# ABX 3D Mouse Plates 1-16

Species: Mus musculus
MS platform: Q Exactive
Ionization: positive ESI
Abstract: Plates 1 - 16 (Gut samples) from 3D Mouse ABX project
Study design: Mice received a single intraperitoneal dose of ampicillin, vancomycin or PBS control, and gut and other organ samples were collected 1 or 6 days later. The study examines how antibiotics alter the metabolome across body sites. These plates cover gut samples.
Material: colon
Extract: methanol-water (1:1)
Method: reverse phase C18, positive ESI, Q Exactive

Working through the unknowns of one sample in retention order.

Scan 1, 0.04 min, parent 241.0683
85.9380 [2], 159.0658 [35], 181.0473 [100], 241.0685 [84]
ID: Likely triacetin, CC(=O)OCC(COC(C)=O)OC(C)=O or a close isomer (C9H14O6, [M+Na]+).
Structure candidates for C9H14O6 [M+Na]+, most likely first: 0.44 triacetin, CC(=O)OCC(COC(C)=O)OC(C)=O; 0.05 dimethyl 3-acetyloxypentanedioate, COC(=O)CC(CC(=O)OC)OC(C)=O; 0.51 not listed
Peaks: m/z 241.0685 precursor; m/z 181.0473 C7H10NaO4+ (loss of C2H4O2); m/z 159.0658 C7H11O4+ (loss of C2H3NaO2)

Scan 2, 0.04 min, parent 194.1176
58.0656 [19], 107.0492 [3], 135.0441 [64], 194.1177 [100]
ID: Tentatively (4-carboxyphenyl)methyl-trimethylazanium, C[N+](C)(C)Cc1ccc(C(=O)O)cc1 (C11H16NO2, [M]+).
Structure candidates for C11H16NO2 [M]+, most likely first: 0.58 (4-carboxyphenyl)methyl-trimethylazanium, C[N+](C)(C)Cc1ccc(C(=O)O)cc1; 0.06 (3-carboxyphenyl)methyl-trimethylazanium, C[N+](C)(C)Cc1cccc(C(=O)O)c1; 0.36 not listed
Peaks: m/z 194.1177 precursor; m/z 135.0441 C8H7O2+ (loss of C3H9N); m/z 107.0492 C7H7O+ (loss of C4H9NO); m/z 58.0656 C3H8N+

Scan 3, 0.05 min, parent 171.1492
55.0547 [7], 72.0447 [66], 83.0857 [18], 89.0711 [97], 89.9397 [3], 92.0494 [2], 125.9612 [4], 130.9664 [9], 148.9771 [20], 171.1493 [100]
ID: Likely formula C9H18N2O ([M+H]+, ion C9H19N2O+).
Structure candidates for C9H18N2O [M+H]+, most likely first: 0.28 3-Cyclohexyl-1,1-dimethylurea, CN(C)C(=O)NC1CCCCC1; 0.72 not listed
Peaks: m/z 171.1493 precursor; m/z 89.0711 C3H9N2O+ (loss of C6H10); m/z 83.0857 C6H11+ (loss of C3H8N2O); m/z 72.0447 C3H6NO+ (loss of C6H13N); m/z 55.0547 C4H7+

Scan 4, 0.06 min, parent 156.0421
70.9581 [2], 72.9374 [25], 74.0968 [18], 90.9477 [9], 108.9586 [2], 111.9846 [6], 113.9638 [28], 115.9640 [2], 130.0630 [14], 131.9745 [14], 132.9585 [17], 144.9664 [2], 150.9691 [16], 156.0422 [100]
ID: Likely inorganic or metal-containing ion. This scan alone may not settle the call.

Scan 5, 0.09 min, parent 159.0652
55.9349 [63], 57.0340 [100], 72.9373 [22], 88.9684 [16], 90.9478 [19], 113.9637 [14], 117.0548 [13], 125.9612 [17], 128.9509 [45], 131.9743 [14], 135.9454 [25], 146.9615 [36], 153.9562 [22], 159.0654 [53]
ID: Ion formula probably C7H11O4+. Possibly formed in the source. Much of the strong signal is not assigned to this ion.

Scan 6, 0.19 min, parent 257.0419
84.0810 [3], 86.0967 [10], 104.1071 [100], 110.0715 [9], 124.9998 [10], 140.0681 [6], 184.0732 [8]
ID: Ion formula probably C7H14O8P+. This ion alone may not settle the call. Much of the strong signal is not assigned to this ion.

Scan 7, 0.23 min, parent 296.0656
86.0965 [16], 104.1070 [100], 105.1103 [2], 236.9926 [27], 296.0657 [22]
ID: Likely Glycero-3-phosphocholine, C[N+](C)(C)CCOP(=O)([O-])OCC(O)CO (C8H20NO6P, [M+K]+). Class: Glycerophospholipids.
Structure candidates for C8H20NO6P [M+K]+, most likely first: 0.87 Glycero-3-phosphocholine, C[N+](C)(C)CCOP(=O)([O-])OCC(O)CO; 0.13 not listed
Peaks: m/z 296.0657 precursor; m/z 236.9926 C5H11KO6P+ (*CCOP(=O)([O-])OCC(O)CO); m/z 104.1070 C5H14NO+ choline; m/z 86.0965 C5H12N+

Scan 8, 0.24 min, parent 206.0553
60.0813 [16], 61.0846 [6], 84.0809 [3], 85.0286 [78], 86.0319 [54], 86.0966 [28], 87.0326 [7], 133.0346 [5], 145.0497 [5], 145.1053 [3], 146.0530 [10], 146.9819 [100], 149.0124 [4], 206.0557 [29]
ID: Tentatively Phosphocholine, C[N+](C)(C)CCOP(=O)([O-])O (C5H14NO4P, [M+Na]+).
Structure candidates for C5H14NO4P [M+Na]+, most likely first: 0.67 Phosphocholine, C[N+](C)(C)CCOP(=O)([O-])O; 0.33 not listed
Peaks: m/z 206.0557 precursor; m/z 146.9819 C2H5NaO4P+ (loss of C3H9N); m/z 86.0966 C5H12N+; m/z 60.0813 C3H10N+

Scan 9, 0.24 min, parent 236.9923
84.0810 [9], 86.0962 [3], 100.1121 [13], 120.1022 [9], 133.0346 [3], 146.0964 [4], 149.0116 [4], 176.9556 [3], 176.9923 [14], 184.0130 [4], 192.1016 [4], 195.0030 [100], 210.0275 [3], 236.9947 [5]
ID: Not annotated.

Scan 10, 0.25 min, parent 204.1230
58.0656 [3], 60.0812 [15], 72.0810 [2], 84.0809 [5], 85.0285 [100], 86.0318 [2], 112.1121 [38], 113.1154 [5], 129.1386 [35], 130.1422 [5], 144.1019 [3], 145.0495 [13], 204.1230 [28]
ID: [M]+ of C9H18NO4; a weak lead is Acetylcarnitine, CC(=O)OC(CC(=O)O)C[N+](C)(C)C or something close to it.
Structure candidates for C9H18NO4 [M+H]+, most likely first: 0.30 Acetylcarnitine, CC(=O)OC(CC(=O)O)C[N+](C)(C)C; 0.70 not listed
Peaks: m/z 204.1230 precursor; m/z 145.0495 C6H9O4+ (loss of C3H9N); m/z 112.1121 C7H14N+ (loss of C2H4O4); m/z 85.0285 C4H5O2+; m/z 84.0809 C5H10N+; m/z 60.0812 C3H10N+

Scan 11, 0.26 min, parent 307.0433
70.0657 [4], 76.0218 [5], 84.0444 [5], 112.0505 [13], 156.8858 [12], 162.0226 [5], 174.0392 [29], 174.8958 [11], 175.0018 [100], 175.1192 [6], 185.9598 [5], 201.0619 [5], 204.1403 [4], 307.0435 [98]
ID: Precursor loses C5H8O4 to 175.0018. Low-mass fragments fit 112.0505 C4H6N3O+.

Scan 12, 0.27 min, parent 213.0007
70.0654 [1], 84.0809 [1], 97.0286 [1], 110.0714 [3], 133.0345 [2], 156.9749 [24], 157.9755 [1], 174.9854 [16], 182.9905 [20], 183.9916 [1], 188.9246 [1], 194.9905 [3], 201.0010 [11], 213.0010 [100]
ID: Candidate ion formulas, none certain: C6H6NaO7+ (62% of fragment height). The first would be C6H6O7 as [M+Na]+. Assuming C6H6NaO7+: fragment formulas: 194.9905 C6H4NaO6+, 182.9905 C5H4NaO6+, 174.9854 C3H4NaO7+, 156.9749 C3H2NaO6+. Precursor loses H2O to 194.9905, CH2O to 182.9905.

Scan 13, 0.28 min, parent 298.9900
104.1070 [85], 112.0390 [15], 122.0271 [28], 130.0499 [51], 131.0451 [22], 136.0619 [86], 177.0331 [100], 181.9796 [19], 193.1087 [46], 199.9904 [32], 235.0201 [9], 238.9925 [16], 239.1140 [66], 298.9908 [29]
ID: Unassigned.

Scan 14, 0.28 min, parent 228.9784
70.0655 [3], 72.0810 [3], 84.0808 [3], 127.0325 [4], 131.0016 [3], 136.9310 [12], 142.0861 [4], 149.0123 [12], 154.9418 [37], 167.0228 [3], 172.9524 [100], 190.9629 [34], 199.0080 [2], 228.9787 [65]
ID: Likely inorganic or metal-containing ion. This scan alone may not settle the call.

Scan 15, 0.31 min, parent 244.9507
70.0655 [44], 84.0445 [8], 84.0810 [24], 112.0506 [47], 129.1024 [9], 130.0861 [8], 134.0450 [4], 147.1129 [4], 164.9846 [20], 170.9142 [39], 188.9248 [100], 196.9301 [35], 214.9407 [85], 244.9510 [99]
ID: Likely inorganic or metal-containing ion. This scan alone may not settle the call.

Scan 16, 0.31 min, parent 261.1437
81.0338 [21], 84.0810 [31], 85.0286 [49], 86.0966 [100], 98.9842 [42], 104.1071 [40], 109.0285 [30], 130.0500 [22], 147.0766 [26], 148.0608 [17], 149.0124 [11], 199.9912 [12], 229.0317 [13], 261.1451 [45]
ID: Likely formula C11H20N2O5 ([M+H]+, ion C11H21N2O5+).
Peaks: m/z 261.1451 precursor; m/z 148.0608 C5H10NO4+; m/z 147.0766 C5H11N2O3+; m/z 130.0500 C5H8NO3+; m/z 109.0285 C6H5O2+; m/z 104.1071 C5H14NO+; m/z 86.0966 C5H12N+; m/z 85.0286 C4H5O2+; m/z 84.0810 C5H10N+; m/z 81.0338 C5H5O+

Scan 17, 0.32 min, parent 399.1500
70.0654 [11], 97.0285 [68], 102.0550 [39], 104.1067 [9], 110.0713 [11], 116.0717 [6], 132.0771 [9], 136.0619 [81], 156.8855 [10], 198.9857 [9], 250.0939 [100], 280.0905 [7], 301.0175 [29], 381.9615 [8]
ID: Low-mass fragments fit 136.0619 C5H6N5+, 110.0713 C5H8N3+, 104.1067 C5H14NO+, 102.0550 C4H8NO2+, 97.0285 C5H5O2+, 70.0654 C4H8N+. Often a marker: 136.0619 (protonated adenine); isomers are possible.

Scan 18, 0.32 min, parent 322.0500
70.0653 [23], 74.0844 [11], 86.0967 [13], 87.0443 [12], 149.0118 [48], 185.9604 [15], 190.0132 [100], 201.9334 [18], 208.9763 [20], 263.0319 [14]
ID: Low-mass fragments fit 87.0443 C4H7O2+, 86.0967 C5H12N+, 70.0653 C4H8N+. Often a marker: 70.0653 (proline immonium); isomers are possible.

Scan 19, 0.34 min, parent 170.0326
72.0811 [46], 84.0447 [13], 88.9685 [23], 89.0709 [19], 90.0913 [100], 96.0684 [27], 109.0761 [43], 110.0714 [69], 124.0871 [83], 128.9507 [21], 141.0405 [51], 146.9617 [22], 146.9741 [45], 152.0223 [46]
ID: Likely inorganic or metal-containing ion. This scan alone may not settle the call.

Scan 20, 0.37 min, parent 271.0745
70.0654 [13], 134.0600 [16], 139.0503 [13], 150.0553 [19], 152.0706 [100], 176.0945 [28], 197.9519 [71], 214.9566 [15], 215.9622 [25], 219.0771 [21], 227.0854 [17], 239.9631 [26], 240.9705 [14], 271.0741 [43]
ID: Likely formula C11H14N2O4S ([M+H]+, ion C11H15N2O4S+). This scan alone may not settle the call.
Structure candidates for C11H14N2O4S [M+H]+, most likely first: 0.17 Cc1ncc(CO)c(C2NC(C(=O)O)CS2)c1O; 0.03 Cc1ncc(CO)c(C=NC(CS)C(=O)O)c1O (in silico); 0.80 not listed
Peaks: m/z 271.0741 precursor; m/z 227.0854 C10H15N2O2S+ (loss of CO2); m/z 219.0771 C11H11N2O3+ (loss of H4OS); m/z 176.0945 C10H12N2O+•; m/z 152.0706 C8H10NO2+; m/z 150.0553 C8H8NO2+; m/z 139.0503 C6H7N2O2+; m/z 134.0600 C8H8NO+; m/z 70.0654 C4H8N+

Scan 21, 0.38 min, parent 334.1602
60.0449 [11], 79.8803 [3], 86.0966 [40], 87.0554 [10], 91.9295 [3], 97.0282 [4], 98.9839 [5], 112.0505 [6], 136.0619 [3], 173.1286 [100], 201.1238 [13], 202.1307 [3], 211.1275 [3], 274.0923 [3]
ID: Likely formula C13H23N3O7 ([M+H]+, ion C13H24N3O7+). Class: Polypeptides.
Structure candidates for C13H23N3O7 [M+H]+, most likely first: 0.11 Ser-Leu-Asp, CC(C)CC(NC(=O)C(N)CO)C(=O)NC(CC(=O)O)C(=O)O; 0.03 Ser-Ile-Asp, CCC(C)C(NC(=O)C(N)CO)C(=O)NC(CC(=O)O)C(=O)O; 0.86 not listed
Peaks: m/z 201.1238 C9H17N2O3+; m/z 173.1286 C8H17N2O2+; m/z 112.0505 C4H6N3O+; m/z 87.0554 C3H7N2O+; m/z 86.0966 C5H12N+; m/z 60.0449 C2H6NO+

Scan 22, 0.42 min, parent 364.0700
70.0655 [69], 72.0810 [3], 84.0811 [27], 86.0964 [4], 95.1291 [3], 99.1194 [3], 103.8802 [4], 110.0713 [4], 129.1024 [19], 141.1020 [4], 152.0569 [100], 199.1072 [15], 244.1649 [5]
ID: Low-mass fragments fit 129.1024 C6H13N2O+, 84.0811 C5H10N+, 70.0655 C4H8N+. Often a marker: 84.0811 (lysine or pipecolate immonium), 70.0655 (proline immonium); isomers are possible.

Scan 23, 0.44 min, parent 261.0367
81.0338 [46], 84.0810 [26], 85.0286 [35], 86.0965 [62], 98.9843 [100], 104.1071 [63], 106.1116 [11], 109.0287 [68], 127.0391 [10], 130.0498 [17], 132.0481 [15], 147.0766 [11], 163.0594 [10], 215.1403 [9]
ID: Precursor loses H3PO4 to 163.0594, C6H10O5 to 98.9843. Low-mass fragments fit 130.0498 C5H8NO3+, 127.0391 C6H7O3+, 109.0287 C6H5O2+, 85.0286 C4H5O2+, 84.0810 C5H10N+, 81.0338 C5H5O+. Often a marker: 84.0810 (lysine or pipecolate immonium); isomers are possible.

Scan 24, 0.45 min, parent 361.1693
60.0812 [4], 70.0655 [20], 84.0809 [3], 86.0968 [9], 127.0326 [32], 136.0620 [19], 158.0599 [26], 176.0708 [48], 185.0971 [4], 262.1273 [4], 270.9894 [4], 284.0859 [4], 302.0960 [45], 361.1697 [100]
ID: Candidate ion formulas, none certain: C18H25N4O2S+ (74% of fragment height). The first would be C18H24N4O2S as [M+H]+. Assuming C18H25N4O2S+: fragments: 302.0960 C15H16N3O2S+, 284.0859 C15H14N3OS+, 262.1273 C15H20NOS+, 185.0971 C13H13O+, 176.0708 C10H10NO2+, 158.0599 C10H8NO+, 127.0326 C5H7N2S+, 86.0968 C5H12N+, 84.0809 C5H10N+, 70.0655 C4H8N+, 60.0812 C3H10N+. Precursor loses C3H9N to 302.0960.

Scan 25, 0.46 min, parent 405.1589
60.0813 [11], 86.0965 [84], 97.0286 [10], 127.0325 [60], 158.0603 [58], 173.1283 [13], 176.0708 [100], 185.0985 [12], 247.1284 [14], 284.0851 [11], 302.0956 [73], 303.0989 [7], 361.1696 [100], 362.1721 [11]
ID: Candidate ion formulas, none certain: C19H25N4O4S+ (89% of fragment height). The first would be C19H24N4O4S as [M+H]+. Assuming C19H25N4O4S+: fragments: 361.1696 C18H25N4O2S+, 302.0956 C15H16N3O2S+, 284.0851 C15H14N3OS+, 176.0708 C10H10NO2+, 173.1283 C8H17N2O2+, 158.0603 C10H8NO+, 127.0325 C5H7N2S+, 97.0286 C5H5O2+, 86.0965 C5H12N+, 60.0813 C3H10N+. Precursor loses CO2 to 361.1696.

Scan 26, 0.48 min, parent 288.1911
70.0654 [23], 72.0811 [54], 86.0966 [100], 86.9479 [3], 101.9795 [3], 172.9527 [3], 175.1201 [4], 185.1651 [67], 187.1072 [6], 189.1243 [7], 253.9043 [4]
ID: [M+H]+ of C13H25N3O4; a weak lead is Ile-Val-Gly, CCC(C)C(N)C(=O)NC(C(=O)NCC(=O)O)C(C)C or something close to it.
Structure candidates for C13H25N3O4 [M+H]+, most likely first: 0.43 Ile-Val-Gly, CCC(C)C(N)C(=O)NC(C(=O)NCC(=O)O)C(C)C; 0.04 Val-Ile-Gly, CCC(C)C(NC(=O)C(N)C(C)C)C(=O)NCC(=O)O; 0.53 not listed
Peaks: m/z 189.1243 C8H17N2O3+ (loss of C5H9NO); m/z 187.1072 C8H15N2O3+; m/z 185.1651 C10H21N2O+; m/z 86.0966 C5H12N+; m/z 72.0811 C4H10N+; m/z 70.0654 C4H8N+

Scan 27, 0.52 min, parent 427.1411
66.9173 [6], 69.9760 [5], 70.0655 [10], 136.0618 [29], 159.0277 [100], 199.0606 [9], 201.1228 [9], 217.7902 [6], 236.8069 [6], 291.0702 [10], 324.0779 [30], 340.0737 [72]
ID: Low-mass fragments fit 136.0618 C5H6N5+, 70.0655 C4H8N+. Often a marker: 136.0618 (protonated adenine); isomers are possible.

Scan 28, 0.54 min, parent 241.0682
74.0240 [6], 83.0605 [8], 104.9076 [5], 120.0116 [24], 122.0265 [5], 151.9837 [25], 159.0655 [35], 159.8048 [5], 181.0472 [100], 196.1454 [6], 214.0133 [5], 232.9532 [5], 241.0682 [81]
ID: Likely triacetin, CC(=O)OCC(COC(C)=O)OC(C)=O or a close isomer (C9H14O6, [M+Na]+). This scan alone may not settle the call.
Structure candidates for C9H14O6 [M+Na]+, most likely first: 0.40 triacetin, CC(=O)OCC(COC(C)=O)OC(C)=O; 0.06 dimethyl 3-acetyloxypentanedioate, COC(=O)CC(CC(=O)OC)OC(C)=O; 0.54 not listed
Peaks: m/z 241.0682 precursor; m/z 181.0472 C7H10NaO4+ (loss of C2H4O2); m/z 159.0655 C7H11O4+ (loss of C2H3NaO2)

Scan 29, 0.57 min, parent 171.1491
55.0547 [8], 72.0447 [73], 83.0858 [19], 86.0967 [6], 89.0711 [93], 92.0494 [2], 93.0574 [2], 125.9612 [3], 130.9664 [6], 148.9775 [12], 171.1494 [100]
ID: Likely formula C9H18N2O ([M+H]+, ion C9H19N2O+).
Structure candidates for C9H18N2O [M+H]+, most likely first: 0.28 3-Cyclohexyl-1,1-dimethylurea, CN(C)C(=O)NC1CCCCC1; 0.72 not listed
Peaks: m/z 171.1494 precursor; m/z 89.0711 C3H9N2O+ (loss of C6H10); m/z 86.0967 C5H12N+ (loss of C4H7NO); m/z 83.0858 C6H11+ (loss of C3H8N2O); m/z 72.0447 C3H6NO+ (loss of C6H13N); m/z 55.0547 C4H7+
